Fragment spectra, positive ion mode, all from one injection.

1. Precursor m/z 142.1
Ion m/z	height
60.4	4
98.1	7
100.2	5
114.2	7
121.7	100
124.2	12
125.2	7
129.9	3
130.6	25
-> Best ion formula, uncertain: C6H12N3O+. The call may need more than this one scan. Eluted at 1063 s. Energy setting: 35.

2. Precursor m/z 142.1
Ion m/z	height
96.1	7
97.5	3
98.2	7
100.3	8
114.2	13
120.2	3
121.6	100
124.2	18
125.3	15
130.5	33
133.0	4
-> Best ion formula, uncertain: C6H12N3O+. The call may need more than this one scan. Eluted at 1064 s. Energy setting: 35.

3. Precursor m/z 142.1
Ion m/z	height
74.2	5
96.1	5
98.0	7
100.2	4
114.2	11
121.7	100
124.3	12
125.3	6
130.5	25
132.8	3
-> Best ion formula, uncertain: C6H12N3O+. The call may need more than this one scan. The spectrum may be mixed. Eluted at 1069 s. Energy setting: 35.

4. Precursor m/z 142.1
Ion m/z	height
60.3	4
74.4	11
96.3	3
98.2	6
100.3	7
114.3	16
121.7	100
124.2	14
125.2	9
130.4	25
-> Best ion formula, uncertain: C6H12N3O+. The call may need more than this one scan. Eluted at 1071 s. Energy setting: 35.

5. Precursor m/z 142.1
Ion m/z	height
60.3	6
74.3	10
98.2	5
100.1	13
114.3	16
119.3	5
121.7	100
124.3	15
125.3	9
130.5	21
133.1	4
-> Best ion formula, uncertain: C6H12N3O+. The call may need more than this one scan. Eluted at 1074 s. Energy setting: 35.

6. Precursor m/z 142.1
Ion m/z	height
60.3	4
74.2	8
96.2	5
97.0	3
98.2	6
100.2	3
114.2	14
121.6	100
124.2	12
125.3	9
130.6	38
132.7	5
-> Best ion formula, uncertain: C6H12N3O+. The call may need more than this one scan. Eluted at 1077 s. Energy setting: 35.

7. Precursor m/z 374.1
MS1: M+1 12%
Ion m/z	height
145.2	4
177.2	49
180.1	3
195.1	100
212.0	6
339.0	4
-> Best ion formula, uncertain: C16H24NO9+. The call may need more than this one scan. Eluted at 1129 s. Energy setting: 35.

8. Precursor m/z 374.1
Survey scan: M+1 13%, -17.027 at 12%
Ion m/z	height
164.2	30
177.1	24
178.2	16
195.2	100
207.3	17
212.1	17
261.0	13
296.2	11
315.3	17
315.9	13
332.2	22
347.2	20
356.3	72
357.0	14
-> Best ion formula, uncertain: C16H24NO9+. The call may need more than this one scan. Eluted at 1164 s. Energy setting: 35.

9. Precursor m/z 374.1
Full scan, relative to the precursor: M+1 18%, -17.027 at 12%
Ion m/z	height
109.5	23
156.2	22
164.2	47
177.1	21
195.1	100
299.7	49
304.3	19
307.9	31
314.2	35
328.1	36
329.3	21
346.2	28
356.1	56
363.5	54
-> Best ion formula, uncertain: C16H24NO9+. The call may need more than this one scan. Eluted at 1168 s. Energy setting: 35.

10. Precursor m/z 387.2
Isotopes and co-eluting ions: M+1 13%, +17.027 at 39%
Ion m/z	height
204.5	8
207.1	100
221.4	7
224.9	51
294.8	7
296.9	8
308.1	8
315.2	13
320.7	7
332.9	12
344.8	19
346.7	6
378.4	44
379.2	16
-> Best ion formula, uncertain: C19H31O8+. The call may need more than this one scan. Eluted at 1171 s. Energy setting: 35.

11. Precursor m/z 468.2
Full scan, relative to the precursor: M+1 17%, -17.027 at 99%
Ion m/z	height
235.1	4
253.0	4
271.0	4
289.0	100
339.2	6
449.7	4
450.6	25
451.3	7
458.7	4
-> Best ion formula, uncertain: C20H38NO11+. The call may need more than this one scan. Eluted at 1269 s. Energy setting: 35.

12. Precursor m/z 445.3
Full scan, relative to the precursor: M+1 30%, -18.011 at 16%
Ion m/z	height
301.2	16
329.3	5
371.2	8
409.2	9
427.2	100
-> Best ion formula, uncertain: C27H41O5+. The call may need more than this one scan. Eluted at 1303 s. Energy setting: 35.

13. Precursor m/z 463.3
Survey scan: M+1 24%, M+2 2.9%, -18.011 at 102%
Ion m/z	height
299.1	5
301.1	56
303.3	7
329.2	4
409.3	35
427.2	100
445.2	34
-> Best ion formula, uncertain: C27H43O6+. The call may need more than this one scan. Eluted at 1305 s. Energy setting: 35.

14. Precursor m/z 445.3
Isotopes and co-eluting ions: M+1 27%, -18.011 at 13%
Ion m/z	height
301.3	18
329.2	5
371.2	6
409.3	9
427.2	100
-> Best ion formula, uncertain: C27H41O5+. The call may need more than this one scan. Eluted at 1308 s. Energy setting: 35.

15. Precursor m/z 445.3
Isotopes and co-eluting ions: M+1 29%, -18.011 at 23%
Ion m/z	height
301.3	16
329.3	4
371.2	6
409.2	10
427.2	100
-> Best ion formula, uncertain: C27H41O5+. The call may need more than this one scan. Eluted at 1310 s. Energy setting: 35.

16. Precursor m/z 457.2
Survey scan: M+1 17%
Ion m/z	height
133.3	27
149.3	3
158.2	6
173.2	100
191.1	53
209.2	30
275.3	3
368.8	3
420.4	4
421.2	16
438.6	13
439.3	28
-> Best ion formula, uncertain: C22H33O10+. The call may need more than this one scan. Eluted at 1342 s. Energy setting: 35.

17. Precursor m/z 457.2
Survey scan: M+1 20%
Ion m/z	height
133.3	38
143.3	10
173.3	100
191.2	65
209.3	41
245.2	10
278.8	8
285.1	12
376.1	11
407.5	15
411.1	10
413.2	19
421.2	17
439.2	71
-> Best ion formula, uncertain: C22H33O10+. The call may need more than this one scan. Eluted at 1349 s. Energy setting: 35.

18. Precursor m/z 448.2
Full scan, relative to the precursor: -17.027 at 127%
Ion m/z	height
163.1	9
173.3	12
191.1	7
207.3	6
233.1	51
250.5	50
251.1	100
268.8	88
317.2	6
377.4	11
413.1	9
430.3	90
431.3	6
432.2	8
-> Best ion formula, uncertain: C20H34NO10+. The call may need more than this one scan. Eluted at 1387 s. Energy setting: 35.

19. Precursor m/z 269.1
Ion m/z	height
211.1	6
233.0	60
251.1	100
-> Best ion formula, uncertain: C14H21O5+. The call may need more than this one scan. Eluted at 1389 s. Energy setting: 35.

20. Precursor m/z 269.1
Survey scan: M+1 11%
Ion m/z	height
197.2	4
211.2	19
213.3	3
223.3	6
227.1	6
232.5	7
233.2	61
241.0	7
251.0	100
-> Best ion formula, uncertain: C14H21O5+. The call may need more than this one scan. Eluted at 1391 s. Energy setting: 35.

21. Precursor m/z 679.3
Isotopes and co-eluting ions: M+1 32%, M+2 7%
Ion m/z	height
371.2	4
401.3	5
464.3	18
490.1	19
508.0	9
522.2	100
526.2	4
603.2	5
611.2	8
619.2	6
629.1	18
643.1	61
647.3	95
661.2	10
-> Best ion formula, uncertain: C35H43N4O10+. The call may need more than this one scan. Eluted at 1477 s. Energy setting: 35.

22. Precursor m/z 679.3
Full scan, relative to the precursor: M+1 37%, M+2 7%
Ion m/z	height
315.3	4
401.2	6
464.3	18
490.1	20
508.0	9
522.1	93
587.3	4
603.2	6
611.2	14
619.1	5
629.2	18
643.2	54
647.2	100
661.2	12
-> Best ion formula, uncertain: C35H43N4O10+. The call may need more than this one scan. Eluted at 1480 s. Energy setting: 35.

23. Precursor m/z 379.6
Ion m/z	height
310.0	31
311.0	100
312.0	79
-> Reads as multiply charged ion. This ion alone may not settle the call. The spectrum may be mixed. Eluted at 1495 s. Energy setting: 35.

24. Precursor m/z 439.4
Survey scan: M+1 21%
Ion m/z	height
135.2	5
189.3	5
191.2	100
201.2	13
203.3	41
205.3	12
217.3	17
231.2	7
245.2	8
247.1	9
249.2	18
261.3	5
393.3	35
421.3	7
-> Best ion formula, uncertain: C30H47O2+. The call may need more than this one scan. Eluted at 1723 s. Energy setting: 35.

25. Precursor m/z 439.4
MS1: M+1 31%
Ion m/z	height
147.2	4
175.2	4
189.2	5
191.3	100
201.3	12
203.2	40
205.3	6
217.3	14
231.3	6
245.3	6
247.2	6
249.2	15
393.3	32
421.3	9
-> Best ion formula, uncertain: C30H47O2+. The call may need more than this one scan. Eluted at 1728 s. Energy setting: 35.

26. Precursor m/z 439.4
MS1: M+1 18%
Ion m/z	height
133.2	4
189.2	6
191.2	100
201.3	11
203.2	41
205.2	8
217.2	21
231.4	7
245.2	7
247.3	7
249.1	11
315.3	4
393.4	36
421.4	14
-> Best ion formula, uncertain: C30H47O2+. The call may need more than this one scan. Eluted at 1731 s. Energy setting: 35.

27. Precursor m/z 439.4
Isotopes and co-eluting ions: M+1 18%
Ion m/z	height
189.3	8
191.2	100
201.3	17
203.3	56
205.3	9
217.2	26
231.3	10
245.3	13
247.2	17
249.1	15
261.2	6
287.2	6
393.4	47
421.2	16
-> Best ion formula, uncertain: C30H47O2+. The call may need more than this one scan. Eluted at 1821 s. Energy setting: 35.

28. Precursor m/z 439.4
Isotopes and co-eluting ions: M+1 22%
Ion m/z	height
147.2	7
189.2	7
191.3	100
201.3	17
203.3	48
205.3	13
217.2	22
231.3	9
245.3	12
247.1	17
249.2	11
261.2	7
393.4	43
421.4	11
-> Best ion formula, uncertain: C30H47O2+. The call may need more than this one scan. Eluted at 1824 s. Energy setting: 35.

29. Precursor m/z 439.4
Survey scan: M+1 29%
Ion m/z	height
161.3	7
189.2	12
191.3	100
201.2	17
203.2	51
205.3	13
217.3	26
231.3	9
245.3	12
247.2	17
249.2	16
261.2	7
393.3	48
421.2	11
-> Best ion formula, uncertain: C30H47O2+. The call may need more than this one scan. Eluted at 1826 s. Energy setting: 35.

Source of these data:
Study organism: Spinacia oleracea
MS platform: LTQ-FT (Thermo Fisher Scientific)
This injection: tissue: leaf; cultivar: Wasesaradaakari; organism: Spinacia oleracea
Data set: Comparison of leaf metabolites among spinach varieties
